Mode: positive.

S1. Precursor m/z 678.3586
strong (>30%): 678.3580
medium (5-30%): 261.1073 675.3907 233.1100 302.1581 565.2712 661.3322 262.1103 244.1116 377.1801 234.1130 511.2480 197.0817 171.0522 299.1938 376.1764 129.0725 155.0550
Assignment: Losses from the precursor: NH3 to 661.3322. Eluted at 137 s.

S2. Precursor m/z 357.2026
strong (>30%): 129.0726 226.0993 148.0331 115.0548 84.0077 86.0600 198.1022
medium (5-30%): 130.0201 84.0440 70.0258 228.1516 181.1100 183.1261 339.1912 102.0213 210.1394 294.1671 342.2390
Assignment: Losses from the precursor: H2O to 339.1912. Fragments with one fitting formula: 115.0548 C9H7+, 86.0600 C4H8NO+, 84.0440 C4H6NO+, 84.0077 C3H2NO2+. Eluted at 138 s.

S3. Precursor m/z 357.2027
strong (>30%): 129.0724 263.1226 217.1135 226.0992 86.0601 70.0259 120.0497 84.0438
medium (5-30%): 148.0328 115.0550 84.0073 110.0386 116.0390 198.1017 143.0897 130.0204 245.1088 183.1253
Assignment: Fragments with one fitting formula: 115.0550 C9H7+, 86.0601 C4H8NO+, 84.0438 C4H6NO+, 84.0073 C3H2NO2+. Eluted at 140 s.

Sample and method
Species: Paenibacillus
Mass spectrometer: impact HD
Material: bacterial culture extract
Medium: BHI
Time: 48 h
Treatment: coffee extract
Study: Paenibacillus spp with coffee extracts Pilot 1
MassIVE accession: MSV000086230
